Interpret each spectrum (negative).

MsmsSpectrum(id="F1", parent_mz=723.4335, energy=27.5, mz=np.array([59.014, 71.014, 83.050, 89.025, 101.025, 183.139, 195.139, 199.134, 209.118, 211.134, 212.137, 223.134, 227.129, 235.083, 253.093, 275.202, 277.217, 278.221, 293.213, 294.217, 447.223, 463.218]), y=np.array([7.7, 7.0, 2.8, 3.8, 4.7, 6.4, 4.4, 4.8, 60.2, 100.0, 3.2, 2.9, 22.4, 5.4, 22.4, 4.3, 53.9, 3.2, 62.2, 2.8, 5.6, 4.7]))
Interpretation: Formula candidates: C39H63O12- (95% of fragment height). If right, neutral C39H64O12, [M-H]-. Under C39H63O12-: peaks explained: 463.218 C21H35O11-, 447.223 C21H35O10-, 293.213 C18H29O3-, 277.217 C18H29O2-, 275.202 C18H27O2-, 253.093 C9H17O8-, 235.083 C9H15O7-, 227.129 C12H19O4-, 211.134 C12H19O3-, 209.118 C12H17O3-, 199.134 C11H19O3-, 195.139 C12H19O2-, 183.139 C11H19O2-, 101.025 C4H5O3-, 71.014 C3H3O2-, 59.014 C2H3O2-.

MsmsSpectrum(id="F2", parent_mz=725.3530, energy=27.5, mz=np.array([59.014, 61.988, 71.014, 73.029, 82.954, 89.024, 97.029, 101.024, 109.066, 163.112, 171.102, 197.118, 207.103, 209.118, 210.123, 211.134, 221.119, 223.099, 225.113, 227.129, 253.092, 725.353]), y=np.array([33.7, 32.3, 13.6, 9.4, 7.6, 9.7, 8.5, 9.0, 13.5, 8.3, 13.0, 21.8, 41.5, 100.0, 12.3, 70.4, 10.6, 7.8, 53.5, 26.8, 15.9, 24.7]), label=["C2H3O2-", "", "C3H3O2-", "C3H5O2-", "ClO3-", "C3H5O3-", "C5H5O2-", "C4H5O3-", "C7H9O-", "C11H15O-", "C9H15O3-", "C11H17O3-", "C12H15O3-", "C12H17O3-", "", "C12H19O3-", "C13H17O3-", "", "C12H17O4-", "C12H19O4-", "", "C34H58ClO14- precursor"])
Interpretation: Tentative composition C34H58ClO14-.

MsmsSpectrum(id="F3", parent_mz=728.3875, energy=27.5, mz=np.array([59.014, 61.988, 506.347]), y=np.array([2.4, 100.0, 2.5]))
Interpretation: Unknown.

MsmsSpectrum(id="F4", parent_mz=729.2563, energy=27.5, mz=np.array([132.022, 133.030, 134.038, 135.046, 136.017, 137.025, 148.053, 149.061, 160.017, 161.025, 175.040, 178.027, 179.035, 193.051, 207.066, 342.111, 343.118, 357.134, 503.171, 505.187, 553.210, 729.256]), y=np.array([12.0, 9.8, 100.0, 16.9, 4.1, 7.8, 4.5, 18.5, 29.9, 9.0, 38.3, 29.7, 10.6, 78.6, 3.6, 7.5, 3.2, 20.2, 10.5, 3.1, 8.9, 33.4]), label=["", "C8H5O2-", "C8H6O2-•", "C8H7O2-", "", "C7H5O3-", "", "C9H9O2-", "", "C9H5O3-", "C10H7O3-", "C9H6O4-•", "C9H7O4-", "C10H9O4-", "", "", "", "C20H21O6-", "C29H27O8-", "", "C30H33O10- (C10H8O3 lost)", "C40H41O13- precursor"])
Interpretation: [M-H]- of C40H42O13; a weak lead is Erythro-carolignan E, COc1cc(C=CC(=O)OCCCc2ccc(OC(COC(=O)C=Cc3ccc(O)c(OC)c3)C(O)c3ccc(O)c(OC)c3)c(OC)c2)ccc1O or something close to it.
Candidates for C40H42O13 [M-H]-, with the chance of each: Erythro-carolignan E, COc1cc(C=CC(=O)OCCCc2ccc(OC(COC(=O)C=Cc3ccc(O)c(OC)c3)C(O)c3ccc(O)c(OC)c3)c(OC)c2)ccc1O: 32%; COc1ccc(C(O)C(COC(=O)C=Cc2ccc(O)c(OC)c2)Oc2ccc(CCCOC(=O)C=Cc3ccc(O)c(OC)c3)cc2OC)cc1O: 4%; not listed: 64%

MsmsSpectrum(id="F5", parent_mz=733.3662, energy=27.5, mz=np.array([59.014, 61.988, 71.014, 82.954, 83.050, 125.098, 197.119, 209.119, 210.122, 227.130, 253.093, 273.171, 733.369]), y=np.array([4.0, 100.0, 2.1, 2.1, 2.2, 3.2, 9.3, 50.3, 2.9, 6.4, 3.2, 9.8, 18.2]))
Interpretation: Tentative composition C35H57O16-. Some main peaks are unassigned, so the spectrum may be mixed.

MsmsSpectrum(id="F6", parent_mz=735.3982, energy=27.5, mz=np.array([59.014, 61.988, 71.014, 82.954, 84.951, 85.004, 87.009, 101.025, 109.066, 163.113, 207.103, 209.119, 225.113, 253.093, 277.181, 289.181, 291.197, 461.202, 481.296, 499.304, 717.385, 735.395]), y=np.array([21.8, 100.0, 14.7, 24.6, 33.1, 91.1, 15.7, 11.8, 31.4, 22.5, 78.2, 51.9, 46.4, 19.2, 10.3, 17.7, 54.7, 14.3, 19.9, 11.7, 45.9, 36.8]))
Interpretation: Low-mass fragments fit 163.113 C11H15O-, 109.066 C7H9O-, 101.025 C4H5O3-, 87.009 C3H3O3-, 71.014 C3H3O2-, 59.014 C2H3O2-.

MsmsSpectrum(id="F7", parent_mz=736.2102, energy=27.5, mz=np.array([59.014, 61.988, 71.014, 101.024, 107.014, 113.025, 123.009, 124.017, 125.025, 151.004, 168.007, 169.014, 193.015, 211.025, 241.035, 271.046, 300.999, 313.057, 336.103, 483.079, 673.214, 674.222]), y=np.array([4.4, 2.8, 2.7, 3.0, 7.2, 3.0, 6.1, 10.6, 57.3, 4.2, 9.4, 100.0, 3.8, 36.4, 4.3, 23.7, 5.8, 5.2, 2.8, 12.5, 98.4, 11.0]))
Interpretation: Formula candidates: C33H38NO18- (100% of fragment height). If right, neutral C33H39NO18, [M-H]-. Under C33H38NO18-: main product ions: 483.079 C20H19O14-, 313.057 C13H13O9-, 271.046 C11H11O8-, 241.035 C10H9O7-, 211.025 C9H7O6-, 169.014 C7H5O5-, 125.025 C6H5O3-, 59.014 C2H3O2-.

MsmsSpectrum(id="F8", parent_mz=737.4121, energy=27.5, mz=np.array([57.035, 59.014, 61.988, 69.034, 69.904, 71.014, 71.050, 78.959, 85.030, 89.024, 101.024, 153.129, 161.097, 179.108, 197.118, 198.122, 235.083, 241.108, 253.093, 277.218, 477.197, 737.413]), y=np.array([2.3, 7.0, 8.9, 4.0, 3.6, 6.0, 2.5, 2.6, 2.1, 3.1, 4.2, 2.3, 4.3, 6.9, 83.5, 3.7, 2.2, 4.2, 5.0, 28.7, 3.2, 100.0]), label=["", "C2H3O2-", "", "C4H5O-", "", "C3H3O2-", "", "", "", "", "C4H5O3-", "", "C11H13O-", "C11H15O2-", "C11H17O3-", "", "", "C12H17O5-", "C9H17O8-", "C18H29O2-", "", "C39H61O13- precursor"])
Interpretation: Tentative composition C39H61O13-.

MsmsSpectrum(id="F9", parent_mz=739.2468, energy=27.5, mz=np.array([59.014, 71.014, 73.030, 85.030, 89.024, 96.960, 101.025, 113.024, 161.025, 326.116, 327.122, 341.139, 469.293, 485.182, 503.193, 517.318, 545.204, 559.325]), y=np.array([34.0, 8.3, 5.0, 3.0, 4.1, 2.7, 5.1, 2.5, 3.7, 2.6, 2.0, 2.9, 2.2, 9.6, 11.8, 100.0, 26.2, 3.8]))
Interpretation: Tentative composition C34H43O18-. Some main peaks are unassigned, so the spectrum may be mixed.

MsmsSpectrum(id="F10", parent_mz=739.3922, energy=27.5, mz=np.array([59.014, 60.993, 61.988, 71.014, 87.009, 88.988, 89.025, 101.024, 107.014, 113.024, 123.009, 124.017, 125.025, 168.006, 169.014, 209.118, 211.025, 271.046, 587.235]), y=np.array([9.5, 16.6, 11.7, 5.4, 2.7, 100.0, 14.5, 3.6, 2.5, 2.5, 3.5, 2.9, 18.4, 2.5, 24.8, 2.5, 5.7, 4.6, 5.2]), label=["C2H3O2-", "CHO3-", "", "C3H3O2-", "", "C2HO4-", "C3H5O3-", "", "", "", "", "", "C6H5O3-", "", "C7H5O5-", "", "C9H7O6-", "C11H11O8-", "C27H39O14- (C11H20 lost)"])
Interpretation: Tentative composition C38H59O14-.

MsmsSpectrum(id="F11", parent_mz=739.3918, energy=27.5, mz=np.array([59.014, 71.014, 89.025, 96.960, 101.024, 113.025, 125.024, 161.046, 166.051, 300.999, 469.295, 473.328, 474.331, 517.318, 518.320, 531.332, 559.328, 560.329, 589.339, 619.349, 679.371, 680.372]), y=np.array([10.7, 4.7, 2.7, 9.9, 2.1, 4.6, 3.4, 2.1, 2.0, 2.0, 4.0, 78.9, 7.4, 100.0, 9.1, 4.7, 38.3, 3.3, 4.7, 4.8, 22.7, 2.7]), label=["C2H3O2-", "C3H3O2-", "", "", "", "C5H5O3-", "", "", "", "", "C29H41O5-", "C29H45O5-", "", "C30H45O7-", "", "C31H47O7-", "C32H47O8- (C6H12O6 lost)", "", "C33H49O9- (C5H10O5 lost)", "C34H51O10- (C4H8O4 lost)", "C36H55O12- (C2H4O2 lost)", ""])
Interpretation: Ion C38H59O14-, likely [M+CH3COO]- of C36H56O12; structure open.

MsmsSpectrum(id="F12", parent_mz=741.3117, energy=27.5, mz=np.array([59.014, 61.988, 71.014, 73.030, 89.025, 101.025, 119.035, 135.045, 163.062, 171.103, 199.098, 205.087, 209.118, 223.098, 227.129, 253.093, 301.000, 627.300, 651.304, 665.294, 669.314, 687.323]), y=np.array([41.0, 20.3, 20.2, 9.4, 9.2, 13.1, 6.3, 45.5, 8.3, 23.8, 14.9, 7.7, 100.0, 27.0, 20.0, 12.2, 6.5, 8.3, 8.4, 7.2, 18.4, 19.8]), label=["C2H3O2-", "", "C3H3O2-", "C3H5O2-", "C3H5O3-", "C4H5O3-", "C4H7O4-", "C8H7O2-", "C6H11O5-", "C9H15O3-", "C10H15O4-", "C12H13O3-", "C12H17O3-", "C12H15O4-", "C12H19O4-", "C9H17O8-", "", "", "", "", "", ""])
Interpretation: Tentative composition C39H49O14-.

MsmsSpectrum(id="F13", parent_mz=741.4073, energy=27.5, mz=np.array([59.014, 519.333, 520.335, 561.344]), y=np.array([19.3, 100.0, 9.4, 5.0]), label=["C2H3O2-", "C30H47O7-", "", "C32H49O8- (C6H12O6 lost)"])
Interpretation: [M+CH3COO]- of C36H58O12; a weak lead is CC1CCC2(C(=O)OC3OC(CO)C(O)C(O)C3O)CCC3(C)C(=CCC4C5(C)CC(O)C(O)C(CO)(CO)C5CCC43C)C2C1(C)O or something close to it. Likely class: Prenol lipids.
Candidates for C36H58O12 [M+CH3COO]-, with the chance of each: CC1(C)CCC2(C(=O)OC3OC(CO)C(O)C(O)C3O)CCC3(C)C(=CCC4C5(C)CC(O)C(O)C(CO)(CO)C5CCC43C)C2C1O: 4%; CC1CCC2(C(=O)OC3OC(CO)C(O)C(O)C3O)CCC3(C)C(=CCC4C5(C)CC(O)C(O)C(CO)(CO)C5CCC43C)C2C1(C)O: 4%; CC1(O)C(CO)CCC2(C(=O)OC3OC(CO)C(O)C(O)C3O)CCC3(C)C(=CCC4C5(C)CC(O)C(O)C(C)(CO)C5CCC43C)C21: 3%; not listed: 89%

MsmsSpectrum(id="F14", parent_mz=747.2881, energy=27.5, mz=np.array([59.014, 71.014, 85.030, 89.025, 95.014, 101.025, 113.025, 119.035, 122.038, 131.036, 143.035, 149.025, 149.045, 150.032, 161.046, 165.056, 179.056, 195.066, 298.084, 341.103, 356.127, 371.150]), y=np.array([100.0, 52.9, 7.1, 67.9, 4.3, 29.0, 20.1, 32.0, 9.0, 3.7, 5.9, 9.5, 3.4, 52.9, 5.1, 42.0, 12.7, 21.2, 3.2, 20.3, 8.4, 30.9]), label=["C2H3O2-", "C3H3O2-", "C4H5O2-", "C3H5O3-", "C5H3O2-", "C4H5O3-", "C5H5O3-", "C4H7O4-", "", "", "C6H7O4-", "C8H5O3-", "", "C8H6O3-•", "C6H9O5-", "C9H9O3-", "C6H11O6-", "C10H11O4-", "", "C19H17O6-", "", "C21H23O6-"])
Interpretation: Tentative composition C37H47O16-.

MsmsSpectrum(id="F15", parent_mz=751.3401, energy=27.5, mz=np.array([59.014, 61.988, 71.014, 73.029, 80.965, 85.030, 101.025, 113.025, 161.046, 209.118, 289.166, 300.999, 331.177, 487.343, 488.347]), y=np.array([100.0, 8.2, 8.9, 3.8, 5.1, 4.5, 6.2, 4.5, 2.6, 2.3, 9.3, 2.1, 2.3, 3.3, 3.9]), label=["C2H3O2-", "", "C3H3O2-", "", "", "C4H5O2-", "C4H5O3-", "C5H5O3-", "", "", "C14H25O6-", "", "", "", ""])
Interpretation: Tentative composition C34H55O18-.

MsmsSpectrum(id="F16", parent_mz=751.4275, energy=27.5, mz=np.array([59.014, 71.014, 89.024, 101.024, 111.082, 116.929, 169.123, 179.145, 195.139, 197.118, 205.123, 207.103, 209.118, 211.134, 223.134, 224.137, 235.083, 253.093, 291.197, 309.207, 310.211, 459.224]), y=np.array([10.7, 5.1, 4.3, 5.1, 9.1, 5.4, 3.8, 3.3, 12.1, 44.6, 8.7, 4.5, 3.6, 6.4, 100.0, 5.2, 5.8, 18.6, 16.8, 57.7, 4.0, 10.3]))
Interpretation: Formula candidates: C40H63O13- (91% of fragment height). Under C40H63O13-: fragment formulas: 459.224 C22H35O10-, 309.207 C18H29O4-, 291.197 C18H27O3-, 253.093 C9H17O8-, 235.083 C9H15O7-, 223.134 C13H19O3-, 211.134 C12H19O3-, 207.103 C12H15O3-, 205.123 C13H17O2-, 197.118 C11H17O3-, 195.139 C12H19O2-, 111.082 C7H11O-, 101.024 C4H5O3-, 89.024 C3H5O3-, 71.014 C3H3O2-, 59.014 C2H3O2-.

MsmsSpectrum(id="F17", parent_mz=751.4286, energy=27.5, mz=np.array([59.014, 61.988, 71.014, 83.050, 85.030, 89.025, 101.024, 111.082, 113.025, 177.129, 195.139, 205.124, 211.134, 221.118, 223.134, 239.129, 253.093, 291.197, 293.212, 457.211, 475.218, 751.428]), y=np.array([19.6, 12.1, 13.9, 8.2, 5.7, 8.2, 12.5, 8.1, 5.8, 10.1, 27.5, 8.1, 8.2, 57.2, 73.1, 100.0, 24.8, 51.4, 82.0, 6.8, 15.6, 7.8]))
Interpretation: Formula candidates: C40H63O13- (94% of fragment height); C41H59N4O9- (96% of fragment height). Under C40H63O13-: assigned ions: 475.218 C22H35O11-, 293.212 C18H29O3-, 291.197 C18H27O3-, 253.093 C9H17O8-, 239.129 C13H19O4-, 223.134 C13H19O3-, 221.118 C13H17O3-, 211.134 C12H19O3-, 205.124 C13H17O2-, 195.139 C12H19O2-, 177.129 C12H17O-, 113.025 C5H5O3-, 111.082 C7H11O-, 101.024 C4H5O3-, 89.025 C3H5O3-, 85.030 C4H5O2-, 83.050 C5H7O-, 71.014 C3H3O2-, 59.014 C2H3O2-.

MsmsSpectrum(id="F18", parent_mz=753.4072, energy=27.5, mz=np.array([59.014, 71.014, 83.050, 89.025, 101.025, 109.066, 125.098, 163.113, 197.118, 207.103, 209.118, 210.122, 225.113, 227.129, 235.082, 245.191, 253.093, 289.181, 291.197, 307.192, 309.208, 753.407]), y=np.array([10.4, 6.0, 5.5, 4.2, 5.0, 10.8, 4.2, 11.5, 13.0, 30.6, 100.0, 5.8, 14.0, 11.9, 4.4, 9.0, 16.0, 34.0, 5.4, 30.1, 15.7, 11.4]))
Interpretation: Formula candidates: C39H61O14- (97% of fragment height). If right, neutral C39H62O14, [M-H]-. Under C39H61O14-: fragment formulas: 309.208 C18H29O4-, 307.192 C18H27O4-, 291.197 C18H27O3-, 289.181 C18H25O3-, 253.093 C9H17O8-, 245.191 C17H25O-, 235.082 C9H15O7-, 227.129 C12H19O4-, 225.113 C12H17O4-, 209.118 C12H17O3-, 207.103 C12H15O3-, 197.118 C11H17O3-, 163.113 C11H15O-, 125.098 C8H13O-, 109.066 C7H9O-, 101.025 C4H5O3-, 89.025 C3H5O3-, 83.050 C5H7O-, 71.014 C3H3O2-, 59.014 C2H3O2-.

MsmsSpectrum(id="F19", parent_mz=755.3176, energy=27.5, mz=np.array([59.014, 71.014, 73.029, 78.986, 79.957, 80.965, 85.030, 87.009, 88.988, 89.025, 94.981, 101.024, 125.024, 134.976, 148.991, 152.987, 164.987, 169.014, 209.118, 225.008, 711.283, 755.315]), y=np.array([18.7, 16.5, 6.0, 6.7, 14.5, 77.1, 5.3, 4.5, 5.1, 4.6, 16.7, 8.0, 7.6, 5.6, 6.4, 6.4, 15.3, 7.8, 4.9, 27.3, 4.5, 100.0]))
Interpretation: Low-mass fragments fit 125.024 C6H5O3-, 101.024 C4H5O3-, 89.025 C3H5O3-, 87.009 C3H3O3-, 85.030 C4H5O2-, 73.029 C3H5O2-, 71.014 C3H3O2-, 59.014 C2H3O2-.

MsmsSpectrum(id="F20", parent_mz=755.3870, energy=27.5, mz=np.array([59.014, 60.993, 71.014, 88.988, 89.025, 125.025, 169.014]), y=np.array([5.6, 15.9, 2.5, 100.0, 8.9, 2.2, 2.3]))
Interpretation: Formula candidates: C38H59O15- (96% of fragment height). If right, neutral C38H60O15, [M-H]-. Under C38H59O15-: peaks explained: 89.025 C3H5O3-, 88.988 C2HO4-, 60.993 CHO3-, 59.014 C2H3O2-.

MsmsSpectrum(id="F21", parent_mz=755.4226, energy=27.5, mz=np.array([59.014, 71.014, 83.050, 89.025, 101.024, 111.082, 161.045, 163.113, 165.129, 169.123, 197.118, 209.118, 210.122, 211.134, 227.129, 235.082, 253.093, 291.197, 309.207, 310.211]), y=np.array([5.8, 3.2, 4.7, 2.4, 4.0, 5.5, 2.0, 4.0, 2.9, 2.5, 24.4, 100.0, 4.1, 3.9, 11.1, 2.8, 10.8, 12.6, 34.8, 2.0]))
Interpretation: Formula candidates: C39H63O14- (94% of fragment height). Under C39H63O14-: peaks explained: 309.207 C18H29O4-, 291.197 C18H27O3-, 253.093 C9H17O8-, 227.129 C12H19O4-, 209.118 C12H17O3-, 197.118 C11H17O3-, 163.113 C11H15O-, 111.082 C7H11O-, 101.024 C4H5O3-, 83.050 C5H7O-, 59.014 C2H3O2-.

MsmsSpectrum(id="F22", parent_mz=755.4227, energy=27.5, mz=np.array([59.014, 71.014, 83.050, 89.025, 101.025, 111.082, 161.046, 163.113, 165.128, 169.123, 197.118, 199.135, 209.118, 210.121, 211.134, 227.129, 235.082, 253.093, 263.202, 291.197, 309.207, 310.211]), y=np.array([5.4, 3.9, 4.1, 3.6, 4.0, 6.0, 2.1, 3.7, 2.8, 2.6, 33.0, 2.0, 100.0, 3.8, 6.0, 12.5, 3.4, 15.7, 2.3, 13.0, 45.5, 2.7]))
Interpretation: Formula candidates: C39H63O14- (94% of fragment height). Under C39H63O14-: fragments: 309.207 C18H29O4-, 291.197 C18H27O3-, 253.093 C9H17O8-, 227.129 C12H19O4-, 211.134 C12H19O3-, 209.118 C12H17O3-, 197.118 C11H17O3-, 111.082 C7H11O-, 101.025 C4H5O3-, 83.050 C5H7O-, 59.014 C2H3O2-.

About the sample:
Organism listed for the study: Stachyurus yunnanensis
Mass spectrometer: Q Exactive
Title: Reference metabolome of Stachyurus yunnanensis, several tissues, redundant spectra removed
